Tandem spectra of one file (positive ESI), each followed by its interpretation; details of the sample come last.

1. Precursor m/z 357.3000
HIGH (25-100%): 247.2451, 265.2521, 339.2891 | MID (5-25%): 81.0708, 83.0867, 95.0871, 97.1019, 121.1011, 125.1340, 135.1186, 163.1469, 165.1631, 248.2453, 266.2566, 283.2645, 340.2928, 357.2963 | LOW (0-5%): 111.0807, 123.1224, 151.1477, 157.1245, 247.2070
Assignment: Ion formula C21H41O4+; adduct and structure open. This scan alone may not settle the call. Confidence 0.96. Retention 8.3 min.
Assigned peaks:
97.1019: C7H13+
111.0807: C7H11O+
121.1011: C9H13+
151.1477: C11H19+
163.1469: C12H19+
165.1631: C12H21+
265.2521: C18H33O+ (loss of C3H8O3)
283.2645: C18H35O2+ (loss of C3H6O2)
339.2891: C21H39O3+ (loss of H2O)
357.2963: C21H41O4+ precursor

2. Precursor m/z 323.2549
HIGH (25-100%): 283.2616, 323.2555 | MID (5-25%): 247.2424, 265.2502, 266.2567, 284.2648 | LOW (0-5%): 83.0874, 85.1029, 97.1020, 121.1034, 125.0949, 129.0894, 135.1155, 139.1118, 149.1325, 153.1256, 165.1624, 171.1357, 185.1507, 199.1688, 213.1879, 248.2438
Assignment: Best ion formula, uncertain: C18H36NaO3+. Confidence 0.85. Retention 8.4 min.
Assigned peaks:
97.1020: C7H13+
125.0949: C8H13O+
139.1118: C9H15O+
149.1325: C11H17+
153.1256: C8H18NaO+
165.1624: C12H21+
199.1688: C12H23O2+
247.2424: C18H31+ (loss of H5NaO3)
265.2502: C16H34NaO+ (loss of C2H2O2)
283.2616: C18H35O2+ (loss of HNaO)
323.2555: C18H36NaO3+ precursor

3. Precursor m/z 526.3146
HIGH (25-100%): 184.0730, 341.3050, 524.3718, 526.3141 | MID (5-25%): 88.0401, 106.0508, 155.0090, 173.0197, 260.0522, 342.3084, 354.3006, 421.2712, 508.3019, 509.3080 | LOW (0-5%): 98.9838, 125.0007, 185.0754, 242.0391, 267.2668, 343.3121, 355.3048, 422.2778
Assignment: Tentatively the lipid LPS 18:0 (C24H48NO9P, [M+H]+). Confidence 0.56. Retention 8.3 min.
Assigned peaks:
88.0401: C3H6NO2+
173.0197: C3H10O6P+
184.0730: C5H15NO4P+
260.0522: C6H15NO8P+
341.3050: C21H41O3+
354.3006: C21H40NO3+
421.2712: C21H42O6P+
508.3019: C24H47NO8P+ (loss of H2O)
526.3141: C24H49NO9P+ precursor

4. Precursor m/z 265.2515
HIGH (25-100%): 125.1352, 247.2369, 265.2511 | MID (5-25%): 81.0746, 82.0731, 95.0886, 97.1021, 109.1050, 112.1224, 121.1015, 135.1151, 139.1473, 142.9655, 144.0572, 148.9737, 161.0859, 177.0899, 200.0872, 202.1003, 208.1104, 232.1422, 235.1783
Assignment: Ion formula C18H33O+; adduct and structure open. Some main peaks are unassigned, so the spectrum may be mixed. Retention 8.4 min.

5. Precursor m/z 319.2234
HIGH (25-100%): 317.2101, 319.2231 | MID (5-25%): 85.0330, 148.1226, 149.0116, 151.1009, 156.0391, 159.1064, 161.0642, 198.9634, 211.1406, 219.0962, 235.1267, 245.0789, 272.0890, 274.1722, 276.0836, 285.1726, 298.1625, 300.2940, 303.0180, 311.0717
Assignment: Best ion formula, uncertain: C18H32NaO3+. Another ion of the same compound would help confirm this. Retention 8.3 min.

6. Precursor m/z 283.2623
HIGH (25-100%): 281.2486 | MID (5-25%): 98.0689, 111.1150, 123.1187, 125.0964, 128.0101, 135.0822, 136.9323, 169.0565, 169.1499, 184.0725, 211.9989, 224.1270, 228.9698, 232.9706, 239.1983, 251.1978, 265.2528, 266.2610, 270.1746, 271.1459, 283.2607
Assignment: Ion formula C18H35O2+; adduct and structure open. Retention 8.3 min.

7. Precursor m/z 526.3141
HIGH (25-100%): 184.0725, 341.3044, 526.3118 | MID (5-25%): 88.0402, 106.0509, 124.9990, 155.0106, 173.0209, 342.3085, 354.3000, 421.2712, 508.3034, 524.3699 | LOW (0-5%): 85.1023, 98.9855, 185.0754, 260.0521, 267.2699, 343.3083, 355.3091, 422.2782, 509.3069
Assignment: Tentatively the lipid LPS 18:0 (C24H48NO9P, [M+H]+). Confidence 0.56. Retention 8.3 min.
Assigned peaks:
124.9990: C2H6O4P+
155.0106: C3H8O5P+
173.0209: C3H10O6P+
184.0725: C5H15NO4P+
260.0521: C6H15NO8P+
341.3044: C21H41O3+
354.3000: C21H40NO3+
421.2712: C21H42O6P+
508.3034: C24H47NO8P+ (loss of H2O)
526.3118: C24H49NO9P+ precursor

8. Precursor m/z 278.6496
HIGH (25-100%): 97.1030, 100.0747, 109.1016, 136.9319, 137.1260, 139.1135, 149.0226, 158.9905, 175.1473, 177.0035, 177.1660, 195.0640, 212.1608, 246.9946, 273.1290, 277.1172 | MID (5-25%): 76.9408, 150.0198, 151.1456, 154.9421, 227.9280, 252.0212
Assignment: Likely inorganic or metal-containing ion. This scan alone may not settle the call. Confidence 0.65. Retention 8.3 min.

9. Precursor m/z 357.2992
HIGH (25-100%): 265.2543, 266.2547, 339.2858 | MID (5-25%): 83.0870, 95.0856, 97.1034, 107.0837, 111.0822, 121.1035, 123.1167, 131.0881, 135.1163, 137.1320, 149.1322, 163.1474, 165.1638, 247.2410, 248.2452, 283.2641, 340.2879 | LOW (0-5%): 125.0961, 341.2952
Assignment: Ion formula C21H41O4+; adduct and structure open. This scan alone may not settle the call. Retention 8.4 min.

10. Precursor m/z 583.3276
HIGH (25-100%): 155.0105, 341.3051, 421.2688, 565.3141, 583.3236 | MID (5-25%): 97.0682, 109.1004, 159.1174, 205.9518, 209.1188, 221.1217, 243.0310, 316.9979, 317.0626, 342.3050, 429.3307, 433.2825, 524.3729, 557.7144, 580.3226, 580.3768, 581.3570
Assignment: Formula candidates: C30H48N4NaO4S+, score 0.09. By mass alone: 159.1174 C12H15+, 109.1004 C8H13+. Retention 8.2 min.

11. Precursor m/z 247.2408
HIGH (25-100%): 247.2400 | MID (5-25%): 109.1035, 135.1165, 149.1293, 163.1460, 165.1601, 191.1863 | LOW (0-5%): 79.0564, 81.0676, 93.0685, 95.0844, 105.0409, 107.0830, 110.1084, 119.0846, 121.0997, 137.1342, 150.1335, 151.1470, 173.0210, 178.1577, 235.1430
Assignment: Ion formula C18H31+; adduct and structure open. Retention 8.4 min.

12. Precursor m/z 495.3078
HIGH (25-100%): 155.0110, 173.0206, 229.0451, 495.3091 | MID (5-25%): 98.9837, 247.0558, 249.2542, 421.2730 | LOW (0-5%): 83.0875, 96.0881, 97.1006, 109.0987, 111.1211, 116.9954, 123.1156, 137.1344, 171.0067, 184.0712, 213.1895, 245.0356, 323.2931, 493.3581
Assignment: Likely the lipid LPG O-18:2 (C24H47O8P, [M+H]+). Confidence 0.73. Retention 8.4 min.
Assigned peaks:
98.9837: H4O4P+
155.0110: C3H8O5P+
173.0206: C3H10O6P+
247.0558: C6H16O8P+
323.2931: C21H39O2+
421.2730: C21H42O6P+ (loss of C3H6O2)
495.3091: C24H48O8P+ precursor

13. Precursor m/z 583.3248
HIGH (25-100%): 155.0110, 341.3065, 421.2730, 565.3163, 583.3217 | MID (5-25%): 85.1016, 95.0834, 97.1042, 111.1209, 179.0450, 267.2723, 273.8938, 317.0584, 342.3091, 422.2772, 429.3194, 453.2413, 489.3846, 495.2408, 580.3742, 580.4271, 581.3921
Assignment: Likely the lipid LPI 18:0 (C27H53O12P, [M+H-H2O]+). This scan alone may not settle the call. Confidence 0.78. Retention 8.2 min.
Assigned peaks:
85.1016: C6H13+
155.0110: C3H8O5P+
341.3065: C21H41O3+
421.2730: C21H42O6P+
429.3194: C24H45O6+
453.2413: C24H38O6P+
583.3217: C27H52O11P+ precursor

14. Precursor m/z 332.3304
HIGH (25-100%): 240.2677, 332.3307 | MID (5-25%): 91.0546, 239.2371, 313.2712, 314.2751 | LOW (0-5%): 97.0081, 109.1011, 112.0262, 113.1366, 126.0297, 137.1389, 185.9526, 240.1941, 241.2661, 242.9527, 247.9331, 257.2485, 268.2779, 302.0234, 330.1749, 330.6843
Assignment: Tentatively Benzyl-dimethyl-tetradecylammonium, CCCCCCCCCCCCCC[N+](C)(C)Cc1ccccc1 or a related isomer (C23H42N, [M]+). Class: Benzene and substituted derivatives. Confidence 0.58. Retention 8.2 min.
Assigned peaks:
91.0546: C7H7+
109.1011: C8H13+
240.2677: C16H34N+ (loss of C7H8)
332.3307: C23H42N+ precursor
Ranked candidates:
Benzyl-dimethyl-tetradecylammonium, CCCCCCCCCCCCCC[N+](C)(C)Cc1ccccc1 as [M]+ 58%
Piptamine(antibiotic), CCCCCCCCCCCCCCCN(C)Cc1ccccc1 as [M+H]+ 5%
N-benzylhexadecan-1-amine, CCCCCCCCCCCCCCCCNCc1ccccc1 as [M+H]+ 4%
not listed 33%

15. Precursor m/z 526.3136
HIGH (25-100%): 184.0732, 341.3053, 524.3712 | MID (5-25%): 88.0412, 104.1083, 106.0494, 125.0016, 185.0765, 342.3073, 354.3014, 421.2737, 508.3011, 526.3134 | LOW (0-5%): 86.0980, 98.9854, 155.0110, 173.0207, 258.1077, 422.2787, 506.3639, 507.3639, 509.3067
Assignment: Ion formula C24H49NO9P+; adduct and structure open. Class: Glycerophospholipids. Confidence 1.00. Retention 8.3 min.
Assigned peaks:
106.0494: C3H8NO3+
184.0732: C5H15NO4P+
341.3053: C21H41O3+
354.3014: C21H40NO3+
508.3011: C24H47NO8P+ (loss of H2O)
526.3134: C24H49NO9P+ precursor

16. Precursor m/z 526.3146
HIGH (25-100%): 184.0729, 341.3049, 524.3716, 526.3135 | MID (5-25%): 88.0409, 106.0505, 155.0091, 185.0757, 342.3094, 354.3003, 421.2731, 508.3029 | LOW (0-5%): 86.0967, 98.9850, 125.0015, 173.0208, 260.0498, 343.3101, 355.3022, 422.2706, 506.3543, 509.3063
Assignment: Tentatively the lipid LPS 18:0 (C24H48NO9P, [M+H]+). Confidence 0.56. Retention 8.2 min.
Assigned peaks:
106.0505: C3H8NO3+
155.0091: C3H8O5P+
184.0729: C5H15NO4P+
341.3049: C21H41O3+
354.3003: C21H40NO3+
421.2731: C21H42O6P+
508.3029: C24H47NO8P+ (loss of H2O)
526.3135: C24H49NO9P+ precursor

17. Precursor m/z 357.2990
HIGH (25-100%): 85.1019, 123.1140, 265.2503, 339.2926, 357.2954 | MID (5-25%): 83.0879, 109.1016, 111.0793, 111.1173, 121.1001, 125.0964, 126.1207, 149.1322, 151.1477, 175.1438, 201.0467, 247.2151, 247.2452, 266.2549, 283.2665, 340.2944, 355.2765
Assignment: Ion formula C21H41O4+; adduct and structure open. Retention 8.3 min.

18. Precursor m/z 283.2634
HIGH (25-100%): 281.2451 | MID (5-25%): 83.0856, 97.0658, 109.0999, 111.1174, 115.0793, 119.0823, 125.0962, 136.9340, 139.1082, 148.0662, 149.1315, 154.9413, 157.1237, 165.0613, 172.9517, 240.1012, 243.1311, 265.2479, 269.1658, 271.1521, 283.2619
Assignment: Ion formula C18H35O2+; adduct and structure open. This scan alone may not settle the call. Retention 8.3 min.

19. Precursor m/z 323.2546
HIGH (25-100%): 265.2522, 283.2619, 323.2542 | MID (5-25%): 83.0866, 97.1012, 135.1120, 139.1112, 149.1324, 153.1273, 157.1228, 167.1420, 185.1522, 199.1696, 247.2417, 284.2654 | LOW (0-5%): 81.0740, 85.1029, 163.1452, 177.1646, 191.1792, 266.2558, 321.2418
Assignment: Best ion formula, uncertain: C18H36NaO3+. Confidence 0.85. Retention 8.4 min.
Assigned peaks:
97.1012: C7H13+
139.1112: C9H15O+
149.1324: C11H17+
153.1273: C10H17O+
157.1228: C9H17O2+
167.1420: C11H19O+
177.1646: C13H21+
185.1522: C11H21O2+
199.1696: C12H23O2+
247.2417: C18H31+ (loss of H5NaO3)
265.2522: C18H33O+ (loss of H3NaO2)
283.2619: C18H35O2+ (loss of HNaO)
323.2542: C18H36NaO3+ precursor

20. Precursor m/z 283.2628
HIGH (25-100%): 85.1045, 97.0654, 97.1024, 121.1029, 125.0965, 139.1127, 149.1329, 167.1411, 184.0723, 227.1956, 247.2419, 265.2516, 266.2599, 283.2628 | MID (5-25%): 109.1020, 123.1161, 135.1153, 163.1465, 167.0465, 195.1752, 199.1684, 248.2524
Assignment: Ion formula C18H35O2+; adduct and structure open. This scan alone may not settle the call. Retention 8.3 min.

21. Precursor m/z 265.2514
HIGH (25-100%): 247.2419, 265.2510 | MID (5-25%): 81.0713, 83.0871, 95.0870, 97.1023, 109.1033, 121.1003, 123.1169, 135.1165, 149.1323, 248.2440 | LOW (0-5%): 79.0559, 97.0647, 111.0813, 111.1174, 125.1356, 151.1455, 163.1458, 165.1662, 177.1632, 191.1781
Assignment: Likely formula C18H34O2 ([M+H-H2O]+, ion C18H33O+). This scan alone may not settle the call. Confidence 0.81. Retention 8.4 min.
Assigned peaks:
97.0647: C6H9O+
111.1174: C8H15+
121.1003: C9H13+
123.1169: C9H15+
135.1165: C10H15+
149.1323: C11H17+
177.1632: C13H21+ (loss of C5H12O)
191.1781: C14H23+ (loss of C4H10O)
247.2419: C18H31+ (loss of H2O)
265.2510: C18H33O+ precursor

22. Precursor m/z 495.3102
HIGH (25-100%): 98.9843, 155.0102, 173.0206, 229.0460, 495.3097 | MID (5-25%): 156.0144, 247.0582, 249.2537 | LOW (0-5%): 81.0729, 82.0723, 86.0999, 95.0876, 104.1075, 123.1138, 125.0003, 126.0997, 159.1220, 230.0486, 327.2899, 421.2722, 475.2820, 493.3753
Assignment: Likely the lipid LPG O-18:2 (C24H47O8P, [M+H]+). Confidence 0.73. Retention 8.3 min.
Assigned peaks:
98.9843: H4O4P+
155.0102: C3H8O5P+
173.0206: C3H10O6P+
229.0460: C6H14O7P+
495.3097: C24H48O8P+ precursor

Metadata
Source: Mus musculus
Acquired on: maXis
Strain: FVB
Treatment: high-fat diet
Health: NASH driven HCC, TGFbrko
Method: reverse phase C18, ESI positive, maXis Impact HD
Extract: ethanol-water (9:1)
Time: 5 months
Material: feces
Antibiotics: none
Data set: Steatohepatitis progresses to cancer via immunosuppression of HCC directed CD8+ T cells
